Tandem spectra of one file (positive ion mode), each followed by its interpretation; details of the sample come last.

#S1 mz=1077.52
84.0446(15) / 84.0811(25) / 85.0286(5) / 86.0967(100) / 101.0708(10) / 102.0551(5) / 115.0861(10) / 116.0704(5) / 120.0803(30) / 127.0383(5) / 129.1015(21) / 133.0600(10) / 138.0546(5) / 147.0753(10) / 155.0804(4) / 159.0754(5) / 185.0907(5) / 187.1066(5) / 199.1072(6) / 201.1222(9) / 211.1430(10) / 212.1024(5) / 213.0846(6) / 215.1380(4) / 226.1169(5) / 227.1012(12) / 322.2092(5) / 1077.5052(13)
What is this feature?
Fragments with one fitting formula: 120.0803 C8H10N+, 116.0704 C5H10NO2+, 115.0861 C5H11N2O+, 102.0551 C4H8NO2+, 101.0708 C4H9N2O+, 86.0967 C5H12N+, 85.0286 C4H5O2+, 84.0811 C5H10N+, 84.0446 C4H6NO+. Commonly read as 120.0803 (phenylalanine immonium), 86.0967 (leucine or isoleucine immonium), 84.0811 (lysine or pipecolate immonium), though other structures fit. Formula: undetermined. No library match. Observed at 10.0 min.

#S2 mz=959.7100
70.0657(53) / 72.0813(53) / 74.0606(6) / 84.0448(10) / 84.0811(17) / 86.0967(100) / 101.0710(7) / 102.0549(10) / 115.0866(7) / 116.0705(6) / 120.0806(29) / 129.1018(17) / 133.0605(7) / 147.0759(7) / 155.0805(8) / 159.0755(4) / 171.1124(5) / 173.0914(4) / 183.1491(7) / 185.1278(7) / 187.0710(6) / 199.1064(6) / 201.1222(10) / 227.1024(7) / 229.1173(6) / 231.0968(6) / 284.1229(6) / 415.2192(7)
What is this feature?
Fragments with one fitting formula: 120.0806 C8H10N+, 116.0705 C5H10NO2+, 115.0866 C5H11N2O+, 102.0549 C4H8NO2+, 101.0710 C4H9N2O+, 86.0967 C5H12N+, 84.0811 C5H10N+, 84.0448 C4H6NO+, 74.0606 C3H8NO+, 72.0813 C4H10N+, 70.0657 C4H8N+. Commonly read as 120.0806 (phenylalanine immonium), 86.0967 (leucine or isoleucine immonium), 84.0811 (lysine or pipecolate immonium), though other structures fit. Formula: undetermined. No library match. Observed at 10.0 min.

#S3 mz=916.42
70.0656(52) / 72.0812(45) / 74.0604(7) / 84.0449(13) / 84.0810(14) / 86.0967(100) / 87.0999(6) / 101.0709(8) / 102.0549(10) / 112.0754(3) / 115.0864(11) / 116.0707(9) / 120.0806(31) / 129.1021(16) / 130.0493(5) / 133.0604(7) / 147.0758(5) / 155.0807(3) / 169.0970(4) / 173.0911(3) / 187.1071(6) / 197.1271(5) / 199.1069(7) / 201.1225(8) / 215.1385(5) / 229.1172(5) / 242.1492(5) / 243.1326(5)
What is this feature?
Fragments with one fitting formula: 120.0806 C8H10N+, 116.0707 C5H10NO2+, 115.0864 C5H11N2O+, 102.0549 C4H8NO2+, 101.0709 C4H9N2O+, 86.0967 C5H12N+, 84.0810 C5H10N+, 84.0449 C4H6NO+, 74.0604 C3H8NO+, 72.0812 C4H10N+, 70.0656 C4H8N+. Commonly read as 120.0806 (phenylalanine immonium), 86.0967 (leucine or isoleucine immonium), 70.0656 (proline immonium), though other structures fit. Formula: undetermined. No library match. Observed at 10.0 min.

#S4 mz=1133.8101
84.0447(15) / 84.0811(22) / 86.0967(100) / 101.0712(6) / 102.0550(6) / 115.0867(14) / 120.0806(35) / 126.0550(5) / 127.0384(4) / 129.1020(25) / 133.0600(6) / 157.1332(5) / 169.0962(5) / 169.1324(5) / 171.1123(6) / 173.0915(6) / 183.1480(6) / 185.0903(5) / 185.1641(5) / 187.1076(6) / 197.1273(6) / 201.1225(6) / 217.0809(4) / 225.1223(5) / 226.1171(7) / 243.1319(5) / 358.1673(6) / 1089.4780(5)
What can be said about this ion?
Fragments with one fitting formula: 120.0806 C8H10N+, 115.0867 C5H11N2O+, 102.0550 C4H8NO2+, 101.0712 C4H9N2O+, 86.0967 C5H12N+, 84.0811 C5H10N+, 84.0447 C4H6NO+. Commonly read as 120.0806 (phenylalanine immonium), 86.0967 (leucine or isoleucine immonium), 84.0811 (lysine or pipecolate immonium), though other structures fit. Formula: undetermined. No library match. Observed at 10.0 min.

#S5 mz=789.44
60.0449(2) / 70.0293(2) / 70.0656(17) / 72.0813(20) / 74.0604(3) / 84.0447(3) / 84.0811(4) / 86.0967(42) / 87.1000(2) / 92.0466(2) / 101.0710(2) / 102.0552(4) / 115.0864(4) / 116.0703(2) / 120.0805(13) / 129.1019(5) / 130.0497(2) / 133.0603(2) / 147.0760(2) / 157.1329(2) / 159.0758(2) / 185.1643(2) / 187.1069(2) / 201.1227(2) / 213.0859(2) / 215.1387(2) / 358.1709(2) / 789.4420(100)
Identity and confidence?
Fragments with one fitting formula: 120.0805 C8H10N+, 116.0703 C5H10NO2+, 115.0864 C5H11N2O+, 102.0552 C4H8NO2+, 86.0967 C5H12N+, 84.0811 C5H10N+, 84.0447 C4H6NO+, 74.0604 C3H8NO+, 72.0813 C4H10N+, 70.0656 C4H8N+. Commonly read as 120.0805 (phenylalanine immonium), 86.0967 (leucine or isoleucine immonium), 70.0656 (proline immonium), though other structures fit. Formula: undetermined. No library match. Observed at 10.0 min.

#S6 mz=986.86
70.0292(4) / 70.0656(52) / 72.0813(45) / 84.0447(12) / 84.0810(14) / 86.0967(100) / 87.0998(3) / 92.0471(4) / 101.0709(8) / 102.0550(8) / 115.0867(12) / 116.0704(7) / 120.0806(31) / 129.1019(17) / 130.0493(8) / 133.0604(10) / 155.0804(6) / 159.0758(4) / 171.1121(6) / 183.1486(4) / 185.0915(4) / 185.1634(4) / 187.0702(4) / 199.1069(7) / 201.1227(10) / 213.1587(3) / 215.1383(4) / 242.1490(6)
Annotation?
Fragments with one fitting formula: 120.0806 C8H10N+, 116.0704 C5H10NO2+, 115.0867 C5H11N2O+, 102.0550 C4H8NO2+, 101.0709 C4H9N2O+, 86.0967 C5H12N+, 84.0810 C5H10N+, 84.0447 C4H6NO+, 72.0813 C4H10N+, 70.0656 C4H8N+. Commonly read as 120.0806 (phenylalanine immonium), 86.0967 (leucine or isoleucine immonium), 70.0656 (proline immonium), though other structures fit. Formula: undetermined. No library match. Observed at 10.1 min.

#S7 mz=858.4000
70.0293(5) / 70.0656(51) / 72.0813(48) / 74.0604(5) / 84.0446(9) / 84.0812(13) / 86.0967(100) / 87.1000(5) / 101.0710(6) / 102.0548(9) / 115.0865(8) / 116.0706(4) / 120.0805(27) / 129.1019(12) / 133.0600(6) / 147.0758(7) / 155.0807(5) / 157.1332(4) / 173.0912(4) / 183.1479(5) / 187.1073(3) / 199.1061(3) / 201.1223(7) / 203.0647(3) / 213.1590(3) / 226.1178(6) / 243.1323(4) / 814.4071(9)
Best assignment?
Fragments with one fitting formula: 120.0805 C8H10N+, 115.0865 C5H11N2O+, 102.0548 C4H8NO2+, 101.0710 C4H9N2O+, 86.0967 C5H12N+, 84.0812 C5H10N+, 84.0446 C4H6NO+, 74.0604 C3H8NO+, 72.0813 C4H10N+, 70.0656 C4H8N+. Commonly read as 120.0805 (phenylalanine immonium), 86.0967 (leucine or isoleucine immonium), 70.0656 (proline immonium), though other structures fit. Formula: undetermined. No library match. Observed at 10.1 min.

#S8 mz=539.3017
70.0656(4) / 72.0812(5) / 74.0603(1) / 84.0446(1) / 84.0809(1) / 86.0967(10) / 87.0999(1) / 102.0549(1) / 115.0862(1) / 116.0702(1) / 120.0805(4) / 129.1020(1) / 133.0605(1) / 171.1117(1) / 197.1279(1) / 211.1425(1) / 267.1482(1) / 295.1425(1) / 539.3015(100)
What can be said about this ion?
Fragments with one fitting formula: 120.0805 C8H10N+, 116.0702 C5H10NO2+, 115.0862 C5H11N2O+, 102.0549 C4H8NO2+, 86.0967 C5H12N+, 84.0809 C5H10N+, 84.0446 C4H6NO+, 74.0603 C3H8NO+, 72.0812 C4H10N+, 70.0656 C4H8N+. Commonly read as 120.0805 (phenylalanine immonium), 86.0967 (leucine or isoleucine immonium), 70.0656 (proline immonium), though other structures fit. Formula: undetermined. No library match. Observed at 10.1 min.

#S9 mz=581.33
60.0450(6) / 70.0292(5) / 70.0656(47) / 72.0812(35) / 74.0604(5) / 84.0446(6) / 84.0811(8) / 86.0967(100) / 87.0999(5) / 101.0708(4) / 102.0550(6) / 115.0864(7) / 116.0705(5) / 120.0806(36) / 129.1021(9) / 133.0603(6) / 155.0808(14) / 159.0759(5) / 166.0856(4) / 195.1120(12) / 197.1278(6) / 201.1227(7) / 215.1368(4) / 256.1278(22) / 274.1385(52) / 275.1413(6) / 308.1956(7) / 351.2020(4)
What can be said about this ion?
Fragments with one fitting formula: 120.0806 C8H10N+, 116.0705 C5H10NO2+, 115.0864 C5H11N2O+, 102.0550 C4H8NO2+, 86.0967 C5H12N+, 84.0811 C5H10N+, 84.0446 C4H6NO+, 74.0604 C3H8NO+, 72.0812 C4H10N+, 70.0656 C4H8N+, 60.0450 C2H6NO+. Commonly read as 120.0806 (phenylalanine immonium), 86.0967 (leucine or isoleucine immonium), 70.0656 (proline immonium), though other structures fit. Formula: undetermined. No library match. Observed at 10.1 min.

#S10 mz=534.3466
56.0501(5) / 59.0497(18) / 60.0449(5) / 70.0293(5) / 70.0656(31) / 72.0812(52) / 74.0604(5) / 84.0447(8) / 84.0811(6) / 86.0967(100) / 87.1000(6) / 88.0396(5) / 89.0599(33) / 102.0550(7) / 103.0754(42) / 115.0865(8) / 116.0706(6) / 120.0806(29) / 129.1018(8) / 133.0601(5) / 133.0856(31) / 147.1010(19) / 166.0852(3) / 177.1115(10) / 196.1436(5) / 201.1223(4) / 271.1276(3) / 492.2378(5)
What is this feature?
Fragments with one fitting formula: 120.0806 C8H10N+, 116.0706 C5H10NO2+, 115.0865 C5H11N2O+, 102.0550 C4H8NO2+, 89.0599 C4H9O2+, 88.0396 C3H6NO2+, 86.0967 C5H12N+, 84.0811 C5H10N+, 84.0447 C4H6NO+, 74.0604 C3H8NO+, 72.0812 C4H10N+, 70.0656 C4H8N+, 59.0497 C3H7O+, 56.0501 C3H6N+. Commonly read as 120.0806 (phenylalanine immonium), 89.0599 (polyethylene glycol unit), 86.0967 (leucine or isoleucine immonium), though other structures fit. Formula: undetermined. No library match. Observed at 10.1 min.

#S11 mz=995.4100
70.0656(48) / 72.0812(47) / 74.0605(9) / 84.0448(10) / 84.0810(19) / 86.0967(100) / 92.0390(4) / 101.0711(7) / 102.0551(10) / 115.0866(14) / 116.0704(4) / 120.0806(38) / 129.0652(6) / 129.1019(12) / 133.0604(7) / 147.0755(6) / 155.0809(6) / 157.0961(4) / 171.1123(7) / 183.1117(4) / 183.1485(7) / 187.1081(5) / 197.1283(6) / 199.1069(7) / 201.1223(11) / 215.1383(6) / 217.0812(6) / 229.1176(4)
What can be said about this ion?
Fragments with one fitting formula: 120.0806 C8H10N+, 115.0866 C5H11N2O+, 102.0551 C4H8NO2+, 101.0711 C4H9N2O+, 86.0967 C5H12N+, 84.0810 C5H10N+, 84.0448 C4H6NO+, 74.0605 C3H8NO+, 72.0812 C4H10N+, 70.0656 C4H8N+. Commonly read as 120.0806 (phenylalanine immonium), 86.0967 (leucine or isoleucine immonium), 84.0810 (lysine or pipecolate immonium), though other structures fit. Formula: undetermined. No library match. Observed at 10.1 min.

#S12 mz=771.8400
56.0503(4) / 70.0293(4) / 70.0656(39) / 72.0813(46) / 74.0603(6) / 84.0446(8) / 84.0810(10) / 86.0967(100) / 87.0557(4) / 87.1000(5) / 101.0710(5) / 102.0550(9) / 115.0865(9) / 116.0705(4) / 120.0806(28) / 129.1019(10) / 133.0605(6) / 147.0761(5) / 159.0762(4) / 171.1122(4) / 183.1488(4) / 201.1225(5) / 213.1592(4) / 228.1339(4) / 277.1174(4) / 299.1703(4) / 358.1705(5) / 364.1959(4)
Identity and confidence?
Fragments with one fitting formula: 120.0806 C8H10N+, 115.0865 C5H11N2O+, 102.0550 C4H8NO2+, 101.0710 C4H9N2O+, 86.0967 C5H12N+, 84.0810 C5H10N+, 84.0446 C4H6NO+, 74.0603 C3H8NO+, 72.0813 C4H10N+, 70.0656 C4H8N+. Commonly read as 120.0806 (phenylalanine immonium), 86.0967 (leucine or isoleucine immonium), 70.0656 (proline immonium), though other structures fit. Formula: undetermined. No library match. Observed at 10.1 min.

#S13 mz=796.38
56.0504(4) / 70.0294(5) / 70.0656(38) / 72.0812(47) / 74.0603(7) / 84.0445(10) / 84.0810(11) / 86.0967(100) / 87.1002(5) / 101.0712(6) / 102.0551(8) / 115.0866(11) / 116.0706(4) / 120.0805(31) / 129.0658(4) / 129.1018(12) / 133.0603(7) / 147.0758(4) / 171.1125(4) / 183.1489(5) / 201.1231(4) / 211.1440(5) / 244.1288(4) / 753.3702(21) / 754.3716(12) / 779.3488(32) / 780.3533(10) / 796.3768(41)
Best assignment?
Fragments with one fitting formula: 120.0805 C8H10N+, 115.0866 C5H11N2O+, 102.0551 C4H8NO2+, 101.0712 C4H9N2O+, 86.0967 C5H12N+, 84.0810 C5H10N+, 84.0445 C4H6NO+, 74.0603 C3H8NO+, 72.0812 C4H10N+, 70.0656 C4H8N+, 70.0294 C3H4NO+. Commonly read as 120.0805 (phenylalanine immonium), 86.0967 (leucine or isoleucine immonium), 70.0656 (proline immonium), though other structures fit. Formula: undetermined. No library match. Observed at 10.1 min.

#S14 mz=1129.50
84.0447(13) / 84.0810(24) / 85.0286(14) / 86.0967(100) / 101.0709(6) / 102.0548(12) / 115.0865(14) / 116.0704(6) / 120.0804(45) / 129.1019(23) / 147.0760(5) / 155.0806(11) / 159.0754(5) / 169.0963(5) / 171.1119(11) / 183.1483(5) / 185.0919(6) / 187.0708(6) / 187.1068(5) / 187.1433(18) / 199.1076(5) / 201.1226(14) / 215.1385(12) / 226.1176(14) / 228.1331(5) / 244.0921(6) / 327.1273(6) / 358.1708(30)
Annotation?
Fragments with one fitting formula: 120.0804 C8H10N+, 116.0704 C5H10NO2+, 115.0865 C5H11N2O+, 102.0548 C4H8NO2+, 101.0709 C4H9N2O+, 86.0967 C5H12N+, 85.0286 C4H5O2+, 84.0810 C5H10N+, 84.0447 C4H6NO+. Commonly read as 120.0804 (phenylalanine immonium), 86.0967 (leucine or isoleucine immonium), 84.0810 (lysine or pipecolate immonium), though other structures fit. Formula: undetermined. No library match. Observed at 10.1 min.

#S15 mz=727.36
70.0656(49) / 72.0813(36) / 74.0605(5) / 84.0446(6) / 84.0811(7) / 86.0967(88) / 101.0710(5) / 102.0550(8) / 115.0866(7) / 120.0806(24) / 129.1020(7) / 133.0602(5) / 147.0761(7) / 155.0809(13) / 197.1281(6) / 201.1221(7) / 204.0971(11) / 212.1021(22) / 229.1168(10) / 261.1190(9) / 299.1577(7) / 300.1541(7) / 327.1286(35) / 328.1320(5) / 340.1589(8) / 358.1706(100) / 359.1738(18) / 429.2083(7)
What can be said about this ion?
Fragments with one fitting formula: 147.0761 C5H11N2O3+, 120.0806 C8H10N+, 115.0866 C5H11N2O+, 102.0550 C4H8NO2+, 101.0710 C4H9N2O+, 86.0967 C5H12N+, 84.0811 C5H10N+, 84.0446 C4H6NO+, 74.0605 C3H8NO+, 72.0813 C4H10N+, 70.0656 C4H8N+. Commonly read as 120.0806 (phenylalanine immonium), 86.0967 (leucine or isoleucine immonium), 70.0656 (proline immonium), though other structures fit. Formula: undetermined. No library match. Observed at 10.1 min.

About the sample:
Organism: Nostoc punctiforme
MS platform: Q Exactive
Preparation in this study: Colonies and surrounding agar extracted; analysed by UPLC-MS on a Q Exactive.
Extract: agar surrounding colonies
Genotype: pks2 knockout
Strain: ATCC 29133 (PCC 73102)
Study: Nostoc punctiforme ATCC 29133
MassIVE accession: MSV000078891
